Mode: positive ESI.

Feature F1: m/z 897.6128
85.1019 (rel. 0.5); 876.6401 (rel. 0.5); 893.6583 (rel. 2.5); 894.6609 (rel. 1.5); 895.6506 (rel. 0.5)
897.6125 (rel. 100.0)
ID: Ion formula probably C44H90NaO16+. This ion alone may not settle the call. RT = 7.0 min

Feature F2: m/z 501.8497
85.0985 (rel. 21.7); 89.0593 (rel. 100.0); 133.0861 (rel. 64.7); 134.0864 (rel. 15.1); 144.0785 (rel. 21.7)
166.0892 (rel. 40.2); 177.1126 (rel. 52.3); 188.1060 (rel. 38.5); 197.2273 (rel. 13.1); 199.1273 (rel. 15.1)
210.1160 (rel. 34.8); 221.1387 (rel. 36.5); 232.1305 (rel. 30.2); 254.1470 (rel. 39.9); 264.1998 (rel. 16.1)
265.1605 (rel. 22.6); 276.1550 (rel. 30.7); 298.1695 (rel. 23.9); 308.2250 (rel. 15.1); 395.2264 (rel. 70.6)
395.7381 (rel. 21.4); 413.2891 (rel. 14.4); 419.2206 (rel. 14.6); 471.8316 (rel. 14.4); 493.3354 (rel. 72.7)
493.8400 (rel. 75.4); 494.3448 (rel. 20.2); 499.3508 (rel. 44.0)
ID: Low-mass fragments fit 133.0861 C6H13O3+, 89.0593 C4H9O2+. Possible markers: 133.0861 (polyethylene glycol unit), 89.0593 (polyethylene glycol unit). No confident formula. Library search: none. RT = 6.9 min

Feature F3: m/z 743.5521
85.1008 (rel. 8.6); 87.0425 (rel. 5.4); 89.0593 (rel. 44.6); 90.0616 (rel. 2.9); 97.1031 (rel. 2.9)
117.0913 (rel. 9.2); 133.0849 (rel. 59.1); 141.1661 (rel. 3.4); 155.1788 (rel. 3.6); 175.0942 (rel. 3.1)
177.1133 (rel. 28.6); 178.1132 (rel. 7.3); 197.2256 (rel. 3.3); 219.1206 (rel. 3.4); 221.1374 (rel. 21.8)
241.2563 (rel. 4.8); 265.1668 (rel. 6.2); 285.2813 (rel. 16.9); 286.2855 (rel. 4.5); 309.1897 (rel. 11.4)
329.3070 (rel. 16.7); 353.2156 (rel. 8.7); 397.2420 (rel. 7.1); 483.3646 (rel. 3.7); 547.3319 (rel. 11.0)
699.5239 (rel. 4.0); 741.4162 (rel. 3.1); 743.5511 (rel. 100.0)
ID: C38H79O13+; most likely C38H78O13 as [M+H]+. No structure assigned. Class: Organooxygen compounds. Confidence 0.80. RT = 7.0 min.
Structure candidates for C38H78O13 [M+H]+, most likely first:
- CCCCCCCCCCCCCCOCCOCCOCCOCCOCCOCCOCCOCCOCCOCCOCCOCCO: 46%
- other: 54%
Fragment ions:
- 743.5511: precursor
- 699.5239: C36H75O12+
- 547.3319: C24H51O13+
- 397.2420: C18H37O9+
- 353.2156: C16H33O8+
- 309.1897: C14H29O7+
- 221.1374: C10H21O5+
- 197.2256: C14H29+
- 155.1788: C11H23+
- 133.0849: C6H13O3+
- 117.0913: C6H13O2+
- 89.0593: C4H9O2+
- 85.1008: C6H13+

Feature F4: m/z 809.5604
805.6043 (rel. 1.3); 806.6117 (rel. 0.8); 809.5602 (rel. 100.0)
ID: Ion formula probably C40H82NaO14+. This ion alone may not settle the call. RT = 7.0 min

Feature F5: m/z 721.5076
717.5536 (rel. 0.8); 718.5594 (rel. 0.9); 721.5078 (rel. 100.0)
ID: Composition C36H74NaO12+; not identified further. This ion alone may not settle the call. RT = 7.0 min

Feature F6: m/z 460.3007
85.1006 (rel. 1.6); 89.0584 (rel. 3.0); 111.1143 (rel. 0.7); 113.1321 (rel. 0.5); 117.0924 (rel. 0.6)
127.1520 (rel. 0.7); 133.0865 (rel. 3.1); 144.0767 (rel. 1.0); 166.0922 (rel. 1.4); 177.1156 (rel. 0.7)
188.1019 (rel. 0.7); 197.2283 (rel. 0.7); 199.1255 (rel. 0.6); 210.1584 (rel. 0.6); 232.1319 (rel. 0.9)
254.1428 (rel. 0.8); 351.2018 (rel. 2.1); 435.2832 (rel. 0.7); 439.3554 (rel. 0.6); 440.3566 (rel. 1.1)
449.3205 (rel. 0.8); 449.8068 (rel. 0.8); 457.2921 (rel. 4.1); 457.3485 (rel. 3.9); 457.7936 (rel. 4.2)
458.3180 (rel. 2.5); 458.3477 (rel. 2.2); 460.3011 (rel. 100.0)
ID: Low-mass fragments fit 113.1321 C8H17+, 85.1006 C6H13+. No confident formula. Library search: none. RT = 7.0 min

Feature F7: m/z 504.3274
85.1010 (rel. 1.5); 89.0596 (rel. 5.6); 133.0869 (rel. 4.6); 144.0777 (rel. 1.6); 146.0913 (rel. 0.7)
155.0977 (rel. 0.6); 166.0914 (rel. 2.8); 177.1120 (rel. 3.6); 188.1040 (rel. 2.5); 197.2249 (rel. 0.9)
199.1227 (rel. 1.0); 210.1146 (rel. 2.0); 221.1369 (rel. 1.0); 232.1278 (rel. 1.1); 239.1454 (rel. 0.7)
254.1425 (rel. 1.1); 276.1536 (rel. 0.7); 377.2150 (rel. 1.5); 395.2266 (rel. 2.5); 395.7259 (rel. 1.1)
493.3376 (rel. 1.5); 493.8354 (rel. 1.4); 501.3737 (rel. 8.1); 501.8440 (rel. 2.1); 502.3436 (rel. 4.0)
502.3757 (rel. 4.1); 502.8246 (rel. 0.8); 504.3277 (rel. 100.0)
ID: Low-mass fragments fit 89.0596 C4H9O2+, 85.1010 C6H13+. Possible markers: 89.0596 (polyethylene glycol unit). No confident formula. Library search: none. RT = 6.9 min

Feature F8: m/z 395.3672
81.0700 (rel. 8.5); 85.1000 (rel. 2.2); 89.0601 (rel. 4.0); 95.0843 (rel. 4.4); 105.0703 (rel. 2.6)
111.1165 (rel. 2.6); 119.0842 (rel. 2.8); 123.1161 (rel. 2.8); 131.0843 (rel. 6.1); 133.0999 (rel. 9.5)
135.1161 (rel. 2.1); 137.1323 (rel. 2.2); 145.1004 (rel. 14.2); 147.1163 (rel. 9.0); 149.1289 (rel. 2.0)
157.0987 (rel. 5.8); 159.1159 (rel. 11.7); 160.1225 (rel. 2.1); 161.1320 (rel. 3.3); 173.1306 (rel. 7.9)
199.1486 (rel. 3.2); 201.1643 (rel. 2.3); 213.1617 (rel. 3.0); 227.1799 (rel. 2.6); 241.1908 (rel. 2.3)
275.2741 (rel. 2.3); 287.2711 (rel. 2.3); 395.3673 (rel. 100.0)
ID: Ion formula probably C29H47+. Class: Steroids and steroid derivatives. Confidence 0.88. RT = 7.0 min.
Structure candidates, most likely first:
- Ikshusterol, CCC(CCC(C)C1CCC2C3C(O)C=C4CC(O)CCC4(C)C3CCC12C)C(C)C as [M+H-2H2O]+: 19%
- Stigmast-4-ene-3,6-diol, CCC(CCC(C)C1CCC2C3CC(O)C4=CC(O)CCC4(C)C3CCC12C)C(C)C as [M+H-2H2O]+: 4%
- CCC(CCC(C)C1CCC2C3C=CC4=CC=CCC4(C)C3CCC12C)C(C)C as [M+H]+: 4%
- other: 73%
Fragment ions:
- 395.3673: precursor
- 227.1799: C17H23+
- 201.1643: C15H21+
- 199.1486: C15H19+
- 161.1320: C12H17+
- 159.1159: C12H15+
- 147.1163: C11H15+
- 145.1004: C11H13+
- 137.1323: C10H17+
- 135.1161: C10H15+
- 133.0999: C10H13+
- 123.1161: C9H15+
- 111.1165: C8H15+
- 105.0703: C8H9+
- 85.1000: C6H13+
- 81.0700: C6H9+

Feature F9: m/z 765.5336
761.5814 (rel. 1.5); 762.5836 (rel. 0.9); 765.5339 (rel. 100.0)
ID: Ion formula probably C38H78NaO13+. This ion alone may not settle the call. RT = 7.0 min

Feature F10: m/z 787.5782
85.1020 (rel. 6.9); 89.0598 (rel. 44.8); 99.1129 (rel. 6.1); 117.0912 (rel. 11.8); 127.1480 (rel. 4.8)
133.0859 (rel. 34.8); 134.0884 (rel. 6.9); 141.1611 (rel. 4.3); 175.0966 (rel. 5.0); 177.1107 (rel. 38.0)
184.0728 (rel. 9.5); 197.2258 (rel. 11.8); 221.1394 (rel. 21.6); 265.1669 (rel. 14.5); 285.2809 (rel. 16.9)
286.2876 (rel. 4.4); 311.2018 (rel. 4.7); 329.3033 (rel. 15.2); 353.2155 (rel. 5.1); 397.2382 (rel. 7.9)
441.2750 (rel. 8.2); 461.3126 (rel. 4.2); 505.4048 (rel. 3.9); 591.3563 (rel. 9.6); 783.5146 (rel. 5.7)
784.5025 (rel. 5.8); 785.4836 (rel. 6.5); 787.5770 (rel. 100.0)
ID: Ion formula probably C40H83O14+. This ion alone may not settle the call. Confidence 0.75. RT = 7.0 min.
Fragment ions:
- 787.5770: precursor
- 591.3563: C26H55O14+
- 397.2382: C25H33O4+
- 353.2155: C16H33O8+
- 329.3033: C20H41O3+
- 197.2258: C14H29+
- 184.0728: C9H12O4+•
- 175.0966: C8H15O4+
- 133.0859: C6H13O3+
- 127.1480: C9H19+
- 117.0912: C6H13O2+
- 89.0598: C4H9O2+

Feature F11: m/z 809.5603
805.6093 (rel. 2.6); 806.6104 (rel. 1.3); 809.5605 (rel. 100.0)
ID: Ion formula probably C40H82NaO14+. This ion alone may not settle the call. RT = 7.0 min

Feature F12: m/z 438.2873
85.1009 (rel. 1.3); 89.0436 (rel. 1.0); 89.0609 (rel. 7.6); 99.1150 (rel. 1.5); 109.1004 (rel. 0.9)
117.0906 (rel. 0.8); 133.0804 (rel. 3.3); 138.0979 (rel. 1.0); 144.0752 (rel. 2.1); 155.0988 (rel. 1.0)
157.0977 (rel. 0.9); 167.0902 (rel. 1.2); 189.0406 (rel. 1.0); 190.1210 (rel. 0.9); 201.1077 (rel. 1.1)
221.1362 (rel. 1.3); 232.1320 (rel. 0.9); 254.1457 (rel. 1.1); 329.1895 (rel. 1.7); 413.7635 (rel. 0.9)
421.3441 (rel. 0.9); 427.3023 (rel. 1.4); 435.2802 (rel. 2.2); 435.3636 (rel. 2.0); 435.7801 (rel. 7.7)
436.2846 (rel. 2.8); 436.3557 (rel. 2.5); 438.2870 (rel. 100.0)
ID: Low-mass fragments fit 117.0906 C6H13O2+, 109.1004 C8H13+, 85.1009 C6H13+. No confident formula. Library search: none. RT = 7.0 min

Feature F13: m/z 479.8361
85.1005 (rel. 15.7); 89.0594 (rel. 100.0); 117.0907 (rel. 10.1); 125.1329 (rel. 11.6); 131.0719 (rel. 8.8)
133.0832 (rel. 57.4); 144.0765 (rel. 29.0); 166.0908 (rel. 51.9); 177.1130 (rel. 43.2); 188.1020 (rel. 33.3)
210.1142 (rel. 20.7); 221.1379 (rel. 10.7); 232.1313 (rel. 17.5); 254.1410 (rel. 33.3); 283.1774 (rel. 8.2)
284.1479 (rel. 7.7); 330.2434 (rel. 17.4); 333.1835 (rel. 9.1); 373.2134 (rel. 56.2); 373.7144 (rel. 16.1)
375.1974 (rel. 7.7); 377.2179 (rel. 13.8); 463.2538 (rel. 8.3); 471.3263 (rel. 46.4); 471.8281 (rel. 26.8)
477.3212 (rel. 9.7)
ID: Low-mass fragments fit 144.0765 C5H10N3O2+, 125.1329 C9H17+, 117.0907 C6H13O2+, 89.0594 C4H9O2+, 85.1005 C6H13+. Possible markers: 89.0594 (polyethylene glycol unit). No confident formula. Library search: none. RT = 6.9 min

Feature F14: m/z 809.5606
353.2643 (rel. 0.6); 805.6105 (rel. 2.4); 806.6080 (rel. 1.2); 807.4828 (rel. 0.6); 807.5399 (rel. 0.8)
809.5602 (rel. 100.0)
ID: Ion formula probably C40H82NaO14+. This ion alone may not settle the call. RT = 7.0 min

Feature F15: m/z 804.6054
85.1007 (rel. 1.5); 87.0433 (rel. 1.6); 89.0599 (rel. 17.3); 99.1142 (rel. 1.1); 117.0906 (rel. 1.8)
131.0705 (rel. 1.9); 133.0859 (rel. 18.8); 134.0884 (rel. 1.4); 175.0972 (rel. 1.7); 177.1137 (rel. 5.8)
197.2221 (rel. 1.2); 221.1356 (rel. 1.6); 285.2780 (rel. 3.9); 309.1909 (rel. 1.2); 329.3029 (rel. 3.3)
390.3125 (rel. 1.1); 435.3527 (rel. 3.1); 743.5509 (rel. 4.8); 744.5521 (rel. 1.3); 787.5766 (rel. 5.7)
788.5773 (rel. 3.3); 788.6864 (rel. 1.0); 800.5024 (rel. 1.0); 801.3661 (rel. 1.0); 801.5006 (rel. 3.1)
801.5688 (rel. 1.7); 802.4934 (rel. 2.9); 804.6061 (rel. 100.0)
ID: Ion formula probably C40H86NO14+. Confidence 0.78. RT = 7.0 min.
Fragment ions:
- 804.6061: precursor
- 787.5766: C40H83O14+
- 743.5509: C38H79O13+
- 329.3029: C20H41O3+
- 309.1909: C14H29O7+
- 285.2780: C18H37O2+
- 133.0859: C6H13O3+
- 131.0705: C6H11O3+
- 117.0906: C6H13O2+
- 89.0599: C4H9O2+
- 87.0433: C4H7O2+
- 85.1007: C6H13+

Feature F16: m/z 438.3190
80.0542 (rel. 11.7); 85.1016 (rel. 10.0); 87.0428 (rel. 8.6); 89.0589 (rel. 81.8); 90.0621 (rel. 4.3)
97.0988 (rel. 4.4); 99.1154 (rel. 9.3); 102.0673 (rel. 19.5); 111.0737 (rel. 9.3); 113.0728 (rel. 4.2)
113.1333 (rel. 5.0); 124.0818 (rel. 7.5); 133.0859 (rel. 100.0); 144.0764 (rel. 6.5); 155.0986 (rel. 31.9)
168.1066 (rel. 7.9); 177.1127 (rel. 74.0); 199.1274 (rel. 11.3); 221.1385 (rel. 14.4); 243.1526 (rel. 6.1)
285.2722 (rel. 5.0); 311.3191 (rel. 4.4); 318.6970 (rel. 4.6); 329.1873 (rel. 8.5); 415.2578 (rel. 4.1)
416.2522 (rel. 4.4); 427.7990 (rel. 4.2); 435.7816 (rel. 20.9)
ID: Low-mass fragments fit 144.0764 C5H10N3O2+, 133.0859 C6H13O3+, 89.0589 C4H9O2+, 85.1016 C6H13+. Possible markers: 133.0859 (polyethylene glycol unit), 89.0589 (polyethylene glycol unit). No confident formula. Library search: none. RT = 7.0 min

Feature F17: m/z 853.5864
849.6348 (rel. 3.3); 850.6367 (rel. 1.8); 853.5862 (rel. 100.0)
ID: Ion formula probably C42H86NaO15+. This ion alone may not settle the call. RT = 7.0 min

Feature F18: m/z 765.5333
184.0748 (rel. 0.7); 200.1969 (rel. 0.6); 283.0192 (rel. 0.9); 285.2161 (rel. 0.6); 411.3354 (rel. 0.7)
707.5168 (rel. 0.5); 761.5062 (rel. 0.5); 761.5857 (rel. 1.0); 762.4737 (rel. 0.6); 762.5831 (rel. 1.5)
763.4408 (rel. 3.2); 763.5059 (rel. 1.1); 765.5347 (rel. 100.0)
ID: Ion formula probably C38H78NaO13+. This ion alone may not settle the call. RT = 6.9 min

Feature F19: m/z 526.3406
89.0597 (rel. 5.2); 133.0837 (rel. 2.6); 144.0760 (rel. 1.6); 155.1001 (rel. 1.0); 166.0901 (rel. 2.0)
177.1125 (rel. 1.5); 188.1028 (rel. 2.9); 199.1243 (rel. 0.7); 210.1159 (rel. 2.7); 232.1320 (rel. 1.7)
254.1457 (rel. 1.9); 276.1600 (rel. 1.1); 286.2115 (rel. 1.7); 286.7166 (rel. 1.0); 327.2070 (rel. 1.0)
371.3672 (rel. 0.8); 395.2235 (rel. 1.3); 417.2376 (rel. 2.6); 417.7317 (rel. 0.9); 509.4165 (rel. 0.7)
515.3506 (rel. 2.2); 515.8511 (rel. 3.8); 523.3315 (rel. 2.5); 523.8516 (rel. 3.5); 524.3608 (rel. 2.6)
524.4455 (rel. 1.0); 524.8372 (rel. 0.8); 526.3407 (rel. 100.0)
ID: Low-mass fragments fit 144.0760 C5H10N3O2+, 89.0597 C4H9O2+. Possible markers: 89.0597 (polyethylene glycol unit). No confident formula. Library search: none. RT = 6.9 min
